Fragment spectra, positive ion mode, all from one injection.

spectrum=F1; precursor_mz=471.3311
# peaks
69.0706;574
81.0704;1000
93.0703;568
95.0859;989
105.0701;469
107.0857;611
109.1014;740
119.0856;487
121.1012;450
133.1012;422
Tentative formulas, best first: C26H47O7+ 0.78. The first would be C26H46O7 as [M+H]+. If C26H47O7+: peaks explained: 133.1012 C10H13+, 121.1012 C9H13+, 119.0856 C9H11+, 109.1014 C8H13+, 107.0857 C8H11+, 105.0701 C8H9+, 95.0859 C7H11+, 93.0703 C7H9+, 81.0704 C6H9+, 69.0706 C5H9+. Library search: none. Collision energy 27.5.

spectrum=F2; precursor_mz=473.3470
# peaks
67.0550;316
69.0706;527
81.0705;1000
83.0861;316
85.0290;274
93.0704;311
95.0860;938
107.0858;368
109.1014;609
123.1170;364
Tentative formulas, best first: C26H49O7+ 0.69. The first would be C26H48O7 as [M+H]+. If C26H49O7+: fragments: 123.1170 C9H15+, 109.1014 C8H13+, 107.0858 C8H11+, 95.0860 C7H11+, 93.0704 C7H9+, 85.0290 C4H5O2+, 83.0861 C6H11+, 81.0705 C6H9+, 69.0706 C5H9+, 67.0550 C5H7+. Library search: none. Collision energy 27.5.

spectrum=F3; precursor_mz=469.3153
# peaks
69.0706;751 "C5H9+"
81.0705;1000 "C6H9+"
85.0290;717 "C4H5O2+"
93.0703;630 "C7H9+"
95.0859;916 "C7H11+"
105.0702;639 "C8H9+"
107.0858;778 "C8H11+"
109.1015;599 "C8H13+"
119.0857;759 "C9H11+"
121.1013;569 "C9H13+"
C26H45O7+; most likely C26H44O7 as [M+H]+. No structure assigned. Class: Prenol lipids. Collision energy 27.5.

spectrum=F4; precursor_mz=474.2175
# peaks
71.0498;365 "C4H7O+"
85.0653;54 "C5H9O+"
113.0598;64 "C6H9O2+"
127.0389;43 "C6H7O3+"
127.0753;206 "C7H11O2+"
131.0702;146 "C6H11O3+"
145.0858;1000 "C7H13O3+"
191.0912;172 "C8H15O5+"
335.1330;90
421.1704;46 "C18H29O11+ (2 H2O + NH3 lost)"
C18H36NO13+; most likely C18H32O13 as [M+NH4]+. No structure assigned. Collision energy 27.5.

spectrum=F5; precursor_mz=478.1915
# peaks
57.0343;88 "C3H5O+"
71.0498;594 "C4H7O+"
85.0290;1000 "C4H5O2+"
97.0287;89 "C5H5O2+"
121.0286;231 "C7H5O2+"
129.0546;452 "C6H9O3+"
144.0656;99
147.0650;239 "C6H11O4+"
153.0545;188 "C8H9O3+"
244.0951;75
Likely COC(=O)c1ccccc1OC1OC(CO)C(O)C(O)C1OC1OC(C)C(O)C(O)C1O or a close isomer (C20H28O12, [M+NH4]+). Class: Organooxygen compounds. Collision energy 27.5.
Candidates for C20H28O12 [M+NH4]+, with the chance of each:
0.20 COC(=O)c1ccccc1OC1OC(CO)C(O)C(O)C1OC1OC(C)C(O)C(O)C1O
0.04 Methyl salicylate O-[rhamnosyl-(1->6)-glucoside], COC(=O)c1ccccc1OC1OC(COC2OC(C)C(O)C(O)C2O)C(O)C(O)C1O
0.76 something else

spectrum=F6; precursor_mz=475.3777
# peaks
67.0549;446 "C5H7+"
79.0548;394 "C6H7+"
81.0704;607 "C6H9+"
93.0703;566 "C7H9+"
95.0859;486 "C7H11+"
105.0702;427 "C8H9+"
107.0858;477 "C8H11+"
119.0856;443 "C9H11+"
147.1167;502 "C11H15+"
475.3766;1000 "precursor"
Best ion formula, uncertain: C30H51O4+. Collision energy 27.5.

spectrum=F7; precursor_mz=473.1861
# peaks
57.0343;431 "C3H5O+"
69.0342;49 "C4H5O+"
81.0341;44 "C5H5O+"
99.0444;107 "C5H7O2+"
117.0548;166 "C5H9O3+"
127.0389;59 "C6H7O3+"
131.0702;1000 "C6H11O3+"
177.0755;127 "C7H13O5+"
321.1173;50 "C13H21O9+ (C5H12O5 lost)"
Best ion formula, uncertain: C18H33O14+. Collision energy 27.5.
Candidates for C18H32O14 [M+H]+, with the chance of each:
0.19 alpha-Galp-(1->2)-[alpha-Abep-(1->3)]-Manp, CC1OC(OC2C(O)C(CO)OC(O)C2OC2OC(CO)C(O)C(O)C2O)C(O)CC1O
0.04 OCC1OC(OC2C(CO)OC(OC3CCC(O)C(O)C3O)C(O)C2O)C(O)C(O)C1O
0.04 CC1OC(OC2C(O)OC(CO)C(O)C2OC2OC(CO)C(O)C(O)C2O)C(O)CC1O
0.04 OCC1OC(OCC2CC(OC3OC(CO)C(O)C(O)C3O)C(O)CO2)C(O)C(O)C1O
0.04 CC1CC(O)C(O)C(OC2C(O)OC(CO)C(O)C2OC2OC(CO)C(O)C(O)C2O)O1
0.65 something else

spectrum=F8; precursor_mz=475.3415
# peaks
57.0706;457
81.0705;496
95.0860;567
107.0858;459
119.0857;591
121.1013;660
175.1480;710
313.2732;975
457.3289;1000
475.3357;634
Fragments with one fitting formula: 121.1013 C9H13+, 119.0857 C9H11+, 107.0858 C8H11+, 95.0860 C7H11+, 81.0705 C6H9+. No confident formula. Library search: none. Collision energy 27.5.

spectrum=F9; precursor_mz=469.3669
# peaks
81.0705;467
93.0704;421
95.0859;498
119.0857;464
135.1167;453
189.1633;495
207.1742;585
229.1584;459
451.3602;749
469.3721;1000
Fragments with one fitting formula: 135.1167 C10H15+, 119.0857 C9H11+, 95.0859 C7H11+, 93.0704 C7H9+, 81.0705 C6H9+. No confident formula. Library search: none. Collision energy 27.5.

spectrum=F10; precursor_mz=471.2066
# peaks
57.0343;543 "C3H5O+"
79.0548;198 "C6H7+"
97.0652;105 "C6H9O+"
99.0444;112 "C5H7O2+"
115.0754;94 "C6H11O2+"
117.0547;152 "C5H9O3+"
131.0702;1000 "C6H11O3+"
133.0858;114 "C6H13O3+"
151.0963;171 "C6H15O4+"
177.0756;124 "C7H13O5+"
Best ion formula, uncertain: C19H35O13+. Collision energy 27.5.
Candidates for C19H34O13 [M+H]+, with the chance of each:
0.14 COC1OC(CO)C(O)C(OC2OC(C)C(O)CC2O)C1OC1OC(CO)C(O)CC1O
0.10 COC1CC(O)OC(C)C1OC1OC(COC2OC(C)C(O)C(O)C2O)C(O)C(O)C1O
0.09 COC1OC(CO)C(OC2CC(O)C(OC3CC(O)CC(CO)O3)C(CO)O2)C(O)C1O
0.09 COC1OC(CO)C(O)C(OC2CCC(O)C(C)O2)C1OC1OC(CO)C(O)C(O)C1O
0.58 something else

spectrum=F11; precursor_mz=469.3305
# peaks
95.0859;104 "C7H11+"
107.0857;112 "C8H11+"
119.0856;147 "C9H11+"
121.1012;123 "C9H13+"
133.1010;122 "C10H13+"
215.1431;98 "C15H19O+"
229.1584;362 "C16H21O+"
233.1535;131 "C15H21O2+"
451.3191;269
469.3292;1000 "precursor"
C30H45O4+; most likely C30H44O4 as [M+H]+. No structure assigned. Collision energy 27.5.
Candidates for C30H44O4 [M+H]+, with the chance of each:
0.14 Ganoderic acid dm, CC(=CCCC(C)C1CCC2(C)C3=C(CCC12C)C1(C)CCC(=O)C(C)(C)C1CC3=O)C(=O)O
0.86 something else

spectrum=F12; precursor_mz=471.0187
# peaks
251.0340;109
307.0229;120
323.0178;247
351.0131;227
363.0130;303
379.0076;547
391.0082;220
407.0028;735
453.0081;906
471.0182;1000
C21H11O13+; most likely C21H10O13 as [M+H]+. No structure assigned. Collision energy 27.5.
Candidates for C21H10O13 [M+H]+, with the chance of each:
0.48 Flavogallonic acid, O=C(O)c1cc(O)c(O)c(O)c1-c1c(O)c(O)c2oc(=O)c3cc(O)c(O)c4oc(=O)c1c2c43
0.03 O=C(O)c1c(O)c(O)c(O)c(O)c1-c1cc2c(=O)oc3c(O)c(O)cc4c(=O)oc(c1O)c2c34 (in silico)
0.49 something else

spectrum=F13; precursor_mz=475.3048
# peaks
67.0549;838 "C5H7+"
79.0548;755 "C6H7+"
81.0704;1000 "C6H9+"
91.0546;606 "C7H7+"
93.0703;993 "C7H9+"
95.0859;586 "C7H11+"
105.0702;461 "C8H9+"
107.0858;669 "C8H11+"
119.0856;426 "C9H11+"
475.3048;951 "precursor"
Best ion formula, uncertain: C28H43O6+. Collision energy 27.5.

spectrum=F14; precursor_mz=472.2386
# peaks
71.0498;362 "C4H7O+"
85.0652;78 "C5H9O+"
113.0600;57 "C6H9O2+"
127.0390;59 "C6H7O3+"
127.0755;198 "C7H11O2+"
131.0703;142 "C6H11O3+"
145.0858;1000 "C7H13O3+"
191.0913;158 "C8H15O5+"
335.1330;77
419.1914;68 "C19H31O10+ (2 H2O + NH3 lost)"
C19H38NO12+; most likely C19H34O12 as [M+NH4]+. No structure assigned. Collision energy 27.5.

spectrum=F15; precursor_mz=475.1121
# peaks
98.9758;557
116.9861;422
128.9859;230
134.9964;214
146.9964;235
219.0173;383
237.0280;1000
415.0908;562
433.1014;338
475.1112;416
Probably not a sample metabolite as such: calcium adduct ion, CaC18H27O12+. Collision energy 27.5.

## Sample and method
Source given for the study: Quercus aliena var. acutiserrata
Mass spectrometer: Q Exactive
Data set: Reference metabolome of Quercus aliena var. acutiserrata, several tissues, redundant spectra removed
